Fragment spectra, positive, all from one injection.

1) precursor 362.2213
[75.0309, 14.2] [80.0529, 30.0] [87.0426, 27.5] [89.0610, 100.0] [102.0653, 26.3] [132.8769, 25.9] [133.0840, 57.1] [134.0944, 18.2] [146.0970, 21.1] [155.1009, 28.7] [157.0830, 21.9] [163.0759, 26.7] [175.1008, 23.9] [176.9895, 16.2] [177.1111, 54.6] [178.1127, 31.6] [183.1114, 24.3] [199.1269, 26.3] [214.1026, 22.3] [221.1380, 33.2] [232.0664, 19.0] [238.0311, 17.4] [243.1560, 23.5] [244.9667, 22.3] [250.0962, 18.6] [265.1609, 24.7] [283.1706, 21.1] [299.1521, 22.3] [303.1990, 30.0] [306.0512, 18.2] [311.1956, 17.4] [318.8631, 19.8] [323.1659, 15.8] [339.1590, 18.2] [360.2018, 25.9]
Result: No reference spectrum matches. Formula: undetermined. Fragments with one fitting formula: 146.0970 C10H12N+, 89.0610 C4H9O2+, 87.0426 C4H7O2+. Possible markers: 89.0610 (polyethylene glycol unit). Elutes at 194 s.

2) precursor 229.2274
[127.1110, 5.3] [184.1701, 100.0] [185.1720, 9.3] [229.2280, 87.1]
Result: Likely N-[3-(dimethylamino)propyl]octanamide, CCCCCCCC(=O)NCCCN(C)C (C13H28N2O, [M+H]+). Class: Fatty Acyls. Elutes at 200 s.
Peak formulas, by exact mass: m/z 127.1110 C8H15O+ from *C(=O)CCCCCCC | m/z 184.1701 C11H22NO+ | m/z 229.2280 precursor
Chance of each structure for C13H28N2O [M+H]+: N-[3-(dimethylamino)propyl]octanamide, CCCCCCCC(=O)NCCCN(C)C (78%) | something else (22%)

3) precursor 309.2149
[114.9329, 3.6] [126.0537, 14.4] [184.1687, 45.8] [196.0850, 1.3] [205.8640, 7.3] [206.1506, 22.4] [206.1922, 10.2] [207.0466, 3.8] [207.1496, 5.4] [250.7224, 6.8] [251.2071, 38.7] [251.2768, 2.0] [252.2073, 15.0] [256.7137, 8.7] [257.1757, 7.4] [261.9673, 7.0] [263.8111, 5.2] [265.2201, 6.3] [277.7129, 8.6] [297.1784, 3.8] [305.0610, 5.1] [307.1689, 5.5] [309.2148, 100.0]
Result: Likely carboxymethyl-dimethyl-[3-(octanoylamino)propyl]azanium, CCCCCCCC(=O)NCCC[N+](C)(C)CC(=O)[O-] (C15H30N2O3, [M+Na]+). Another ion of the same compound would help confirm this. Elutes at 202 s.
Peak formulas, by exact mass: m/z 184.1687 C11H22NO+ from *CCCNC(=O)CCCCCCC | m/z 206.1506 C11H21NNaO+ | m/z 207.1496 C12H19N2O+ | m/z 251.2071 C13H28N2NaO+ from *[N+](C)(C)CCCNC(=O)CCCCCCC | m/z 309.2148 precursor

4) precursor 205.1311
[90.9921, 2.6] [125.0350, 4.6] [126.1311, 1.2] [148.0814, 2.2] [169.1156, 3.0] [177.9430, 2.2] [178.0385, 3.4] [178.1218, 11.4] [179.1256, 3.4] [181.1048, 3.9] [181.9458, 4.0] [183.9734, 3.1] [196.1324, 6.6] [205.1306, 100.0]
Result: Best ion formula, uncertain: C10H18N2NaO+. This scan alone may not settle the call. Elutes at 204 s.

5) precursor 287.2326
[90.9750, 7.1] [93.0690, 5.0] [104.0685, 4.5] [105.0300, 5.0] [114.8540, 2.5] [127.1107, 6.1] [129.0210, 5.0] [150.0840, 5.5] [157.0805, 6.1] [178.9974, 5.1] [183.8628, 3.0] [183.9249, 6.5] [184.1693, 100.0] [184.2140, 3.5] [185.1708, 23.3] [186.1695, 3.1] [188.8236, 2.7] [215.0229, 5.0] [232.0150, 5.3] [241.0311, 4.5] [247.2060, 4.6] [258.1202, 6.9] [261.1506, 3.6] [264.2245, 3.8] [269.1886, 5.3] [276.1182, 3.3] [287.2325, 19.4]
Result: Likely carboxymethyl-dimethyl-[3-(octanoylamino)propyl]azanium, CCCCCCCC(=O)NCCC[N+](C)(C)CC(=O)[O-] (C15H30N2O3, [M+H]+). This scan alone may not settle the call. Elutes at 205 s.
Peak formulas, by exact mass: m/z 93.0690 C7H9+ | m/z 105.0300 C2H5N2O3+ | m/z 127.1107 C8H15O+ from *C(=O)CCCCCCC | m/z 184.1693 C11H22NO+ from *CCCNC(=O)CCCCCCC | m/z 287.2325 precursor
Chance of each structure for C15H30N2O3 [M+H]+: carboxymethyl-dimethyl-[3-(octanoylamino)propyl]azanium, CCCCCCCC(=O)NCCC[N+](C)(C)CC(=O)[O-] (77%) | something else (23%)

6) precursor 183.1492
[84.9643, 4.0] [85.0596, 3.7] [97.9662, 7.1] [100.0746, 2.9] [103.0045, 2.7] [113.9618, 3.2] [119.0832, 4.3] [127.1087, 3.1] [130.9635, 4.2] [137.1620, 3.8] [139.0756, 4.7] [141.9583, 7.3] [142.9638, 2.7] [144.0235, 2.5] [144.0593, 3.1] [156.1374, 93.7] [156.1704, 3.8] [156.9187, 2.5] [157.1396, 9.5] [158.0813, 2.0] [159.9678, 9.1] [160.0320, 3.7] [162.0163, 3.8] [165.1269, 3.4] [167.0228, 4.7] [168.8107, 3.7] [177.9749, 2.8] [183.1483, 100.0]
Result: C10H19N2O+; most likely C10H18N2O as [M+H]+. No structure assigned. This scan alone may not settle the call. Elutes at 206 s.
Peak formulas, by exact mass: m/z 156.1374 C9H18NO+ | m/z 183.1483 precursor

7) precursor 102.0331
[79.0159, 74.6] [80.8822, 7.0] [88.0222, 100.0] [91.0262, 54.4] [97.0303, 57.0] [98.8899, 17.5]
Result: Best ion formula, uncertain: C7H4N+. Another ion of the same compound would help confirm this. Some main peaks are unassigned, so the spectrum may be mixed. Elutes at 231 s.

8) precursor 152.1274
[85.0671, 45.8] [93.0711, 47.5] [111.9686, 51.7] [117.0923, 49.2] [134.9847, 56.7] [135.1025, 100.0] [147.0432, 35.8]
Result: Composition C6H18NO3+; not identified further. This scan alone may not settle the call. Elutes at 236 s.

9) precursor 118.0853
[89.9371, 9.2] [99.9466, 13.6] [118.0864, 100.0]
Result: Best ion formula, uncertain: C5H12NO2+. This scan alone may not settle the call. Elutes at 239 s.

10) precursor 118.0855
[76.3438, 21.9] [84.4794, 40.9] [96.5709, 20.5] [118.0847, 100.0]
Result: Composition C5H12NO2+; not identified further. This scan alone may not settle the call. Elutes at 240 s.

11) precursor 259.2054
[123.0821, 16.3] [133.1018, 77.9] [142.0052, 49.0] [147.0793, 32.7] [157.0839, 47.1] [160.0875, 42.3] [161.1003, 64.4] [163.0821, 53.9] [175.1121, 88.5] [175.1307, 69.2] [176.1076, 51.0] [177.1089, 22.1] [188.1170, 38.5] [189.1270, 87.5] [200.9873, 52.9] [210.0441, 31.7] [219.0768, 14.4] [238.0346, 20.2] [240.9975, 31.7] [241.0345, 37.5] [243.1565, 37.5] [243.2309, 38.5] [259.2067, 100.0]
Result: C18H27O+; most likely C18H26O as [M+H]+. No structure assigned. Some main peaks are unassigned, so the spectrum may be mixed. Elutes at 242 s.

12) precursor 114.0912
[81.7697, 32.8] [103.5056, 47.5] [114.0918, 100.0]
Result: Best ion formula, uncertain: C6H12NO+. This scan alone may not settle the call. Elutes at 243 s.

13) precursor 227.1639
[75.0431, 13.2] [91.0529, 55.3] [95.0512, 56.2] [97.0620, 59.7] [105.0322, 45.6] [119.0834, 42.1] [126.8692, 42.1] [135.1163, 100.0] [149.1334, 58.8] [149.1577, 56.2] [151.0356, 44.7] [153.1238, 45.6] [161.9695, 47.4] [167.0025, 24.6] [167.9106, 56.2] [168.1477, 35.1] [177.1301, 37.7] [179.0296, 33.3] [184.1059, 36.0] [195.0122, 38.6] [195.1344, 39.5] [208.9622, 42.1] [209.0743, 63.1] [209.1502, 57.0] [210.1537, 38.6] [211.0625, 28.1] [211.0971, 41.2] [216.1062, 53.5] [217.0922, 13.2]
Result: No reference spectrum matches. Formula: undetermined. Fragments with one fitting formula: 149.1334 C11H17+, 75.0431 C3H7O2+. Elutes at 245 s.

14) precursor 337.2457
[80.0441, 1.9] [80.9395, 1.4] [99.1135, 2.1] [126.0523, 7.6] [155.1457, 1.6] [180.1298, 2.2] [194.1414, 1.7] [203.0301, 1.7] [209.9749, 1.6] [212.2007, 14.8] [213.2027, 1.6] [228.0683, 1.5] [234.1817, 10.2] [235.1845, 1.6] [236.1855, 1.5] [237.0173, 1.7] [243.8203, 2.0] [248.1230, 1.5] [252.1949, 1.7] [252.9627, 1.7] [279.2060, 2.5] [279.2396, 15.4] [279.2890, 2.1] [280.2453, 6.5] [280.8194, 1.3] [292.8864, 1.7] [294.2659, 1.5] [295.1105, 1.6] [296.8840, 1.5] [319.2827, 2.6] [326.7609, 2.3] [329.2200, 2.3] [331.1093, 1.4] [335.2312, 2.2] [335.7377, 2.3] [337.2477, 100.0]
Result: [M+Na]+ of C17H34N2O3; best candidate, uncertain: 2-[3-(decanoylamino)propyl-dimethylazaniumyl]acetate, CCCCCCCCCC(=O)NCCC[N+](C)(C)CC(=O)[O-]. This scan alone may not settle the call. Elutes at 247 s.
Peak formulas, by exact mass: m/z 126.0523 C4H9NNaO2+ | m/z 212.2007 C13H26NO+ | m/z 234.1817 C13H25NNaO+ | m/z 279.2396 C15H32N2NaO+ | m/z 337.2477 precursor
Chance of each structure for C17H34N2O3 [M+Na]+: 2-[3-(decanoylamino)propyl-dimethylazaniumyl]acetate, CCCCCCCCCC(=O)NCCC[N+](C)(C)CC(=O)[O-] (67%) | something else (33%)

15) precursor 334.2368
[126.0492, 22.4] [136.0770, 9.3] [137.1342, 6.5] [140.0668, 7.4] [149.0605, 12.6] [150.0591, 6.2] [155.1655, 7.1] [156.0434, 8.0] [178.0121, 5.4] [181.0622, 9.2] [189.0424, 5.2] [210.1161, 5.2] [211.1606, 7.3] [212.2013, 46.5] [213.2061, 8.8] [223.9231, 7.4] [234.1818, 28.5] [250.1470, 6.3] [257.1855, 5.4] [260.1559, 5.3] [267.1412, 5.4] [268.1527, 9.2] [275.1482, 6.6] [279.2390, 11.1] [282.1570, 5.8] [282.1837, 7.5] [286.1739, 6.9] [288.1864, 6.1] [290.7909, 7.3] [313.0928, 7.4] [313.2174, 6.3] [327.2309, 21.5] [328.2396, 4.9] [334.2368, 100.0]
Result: Best ion formula, uncertain: C20H32NO3+. This scan alone may not settle the call. Elutes at 247 s.

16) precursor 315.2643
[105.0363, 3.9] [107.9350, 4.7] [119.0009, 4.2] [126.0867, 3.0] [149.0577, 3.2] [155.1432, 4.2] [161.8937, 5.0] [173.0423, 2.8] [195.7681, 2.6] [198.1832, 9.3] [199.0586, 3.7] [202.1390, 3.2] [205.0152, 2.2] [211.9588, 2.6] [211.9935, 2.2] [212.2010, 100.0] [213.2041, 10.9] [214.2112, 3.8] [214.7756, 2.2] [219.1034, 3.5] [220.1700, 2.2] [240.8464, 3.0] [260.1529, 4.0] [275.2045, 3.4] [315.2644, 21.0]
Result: [M+H]+ of C17H34N2O3; best candidate, uncertain: 2-[3-(decanoylamino)propyl-dimethylazaniumyl]acetate, CCCCCCCCCC(=O)NCCC[N+](C)(C)CC(=O)[O-]. This scan alone may not settle the call. Elutes at 251 s.
Peak formulas, by exact mass: m/z 155.1432 C10H19O+ | m/z 212.2010 C13H26NO+ | m/z 315.2644 precursor
Chance of each structure for C17H34N2O3 [M+H]+: 2-[3-(decanoylamino)propyl-dimethylazaniumyl]acetate, CCCCCCCCCC(=O)NCCC[N+](C)(C)CC(=O)[O-] (62%) | something else (38%)

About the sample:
Source given for the study: Homo sapiens
Instrument: maXis
Sample: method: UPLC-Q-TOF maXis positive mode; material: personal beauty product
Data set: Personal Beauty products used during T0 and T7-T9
